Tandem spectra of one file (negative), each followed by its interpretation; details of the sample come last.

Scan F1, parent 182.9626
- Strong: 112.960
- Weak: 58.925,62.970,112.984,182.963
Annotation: Reads as inorganic or metal-containing ion. Retention 1.5 min. Energy setting: 35.

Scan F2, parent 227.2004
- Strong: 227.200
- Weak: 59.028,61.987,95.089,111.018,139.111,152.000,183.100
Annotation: Ion formula probably C14H27O2-. Retention 4.6 min. Energy setting: 35.

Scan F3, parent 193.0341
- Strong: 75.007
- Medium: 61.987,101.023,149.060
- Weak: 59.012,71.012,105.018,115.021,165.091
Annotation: Ion formula probably C6H9O7-. Much of the strong signal is not assigned to this ion. The spectrum may be mixed. Retention 4.9 min. Energy setting: 35.

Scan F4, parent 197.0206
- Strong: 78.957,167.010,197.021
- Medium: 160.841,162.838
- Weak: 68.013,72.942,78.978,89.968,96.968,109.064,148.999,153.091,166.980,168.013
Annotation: Reads as inorganic or metal-containing ion. Retention 6.8 min. Energy setting: 35.

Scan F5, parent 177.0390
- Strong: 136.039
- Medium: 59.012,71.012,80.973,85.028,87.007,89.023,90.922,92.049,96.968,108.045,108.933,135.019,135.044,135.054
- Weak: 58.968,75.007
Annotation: Ion formula probably C6H9O6-. Another ion of the same compound would help confirm this. Retention 8.4 min. Energy setting: 35.

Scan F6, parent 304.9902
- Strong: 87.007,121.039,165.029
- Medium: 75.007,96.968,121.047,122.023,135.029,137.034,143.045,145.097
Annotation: No annotation. Retention 9.8 min. Energy setting: 40.

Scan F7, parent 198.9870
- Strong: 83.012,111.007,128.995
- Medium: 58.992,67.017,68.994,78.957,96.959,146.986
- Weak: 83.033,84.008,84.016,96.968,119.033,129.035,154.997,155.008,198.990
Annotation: Ion formula probably C7H3O7-. Much of the strong signal is not assigned to this ion. Retention 9.8 min. Energy setting: 35.

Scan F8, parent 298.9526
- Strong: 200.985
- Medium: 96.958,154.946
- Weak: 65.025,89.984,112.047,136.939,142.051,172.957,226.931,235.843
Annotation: Reads as inorganic or metal-containing ion. Retention 10.4 min. Energy setting: 35.

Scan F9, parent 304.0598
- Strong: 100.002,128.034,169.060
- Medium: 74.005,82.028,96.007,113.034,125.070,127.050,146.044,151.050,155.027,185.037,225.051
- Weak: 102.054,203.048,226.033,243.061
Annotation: Not annotated. Retention 11.2 min. Energy setting: 35.

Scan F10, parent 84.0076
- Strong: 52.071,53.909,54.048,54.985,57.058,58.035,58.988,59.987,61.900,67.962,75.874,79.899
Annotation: Reads as inorganic or metal-containing ion. Retention 11.7 min. Energy setting: 35.

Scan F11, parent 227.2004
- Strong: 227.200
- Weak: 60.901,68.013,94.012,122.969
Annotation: Ion formula probably C14H27O2-. Retention 14.0 min. Energy setting: 35.

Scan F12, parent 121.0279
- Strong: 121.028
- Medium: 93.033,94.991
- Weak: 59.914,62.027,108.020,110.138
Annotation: Neutral losses: CO to 93.033. By mass alone: 108.020 C4H2N3O-. Retention 14.5 min. Energy setting: 35.

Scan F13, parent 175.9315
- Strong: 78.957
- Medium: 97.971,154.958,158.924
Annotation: Reads as inorganic or metal-containing ion. Retention 15.4 min. Energy setting: 35.

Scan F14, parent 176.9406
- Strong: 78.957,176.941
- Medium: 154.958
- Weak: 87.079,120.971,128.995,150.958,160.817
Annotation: Reads as inorganic or metal-containing ion. Retention 16.0 min. Energy setting: 35.

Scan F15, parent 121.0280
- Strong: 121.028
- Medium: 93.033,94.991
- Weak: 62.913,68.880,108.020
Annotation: Neutral losses: CO to 93.033. By mass alone: 108.020 C4H2N3O-. Retention 16.1 min. Energy setting: 35.

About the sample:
Species: Mus musculus
Acquired on: Thermo Q Exactive Orbitrap
Study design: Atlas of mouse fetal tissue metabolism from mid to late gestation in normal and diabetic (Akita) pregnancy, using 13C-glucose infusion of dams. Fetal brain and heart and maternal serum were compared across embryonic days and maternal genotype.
Sample metadata: material: fetal heart; treatment: 13C-glucose infusion of dam for 3 hours; time: embryonic day 10; genotype: Akita diabetic dam; health: diabetic pregnancy (hyperglycemic)
Data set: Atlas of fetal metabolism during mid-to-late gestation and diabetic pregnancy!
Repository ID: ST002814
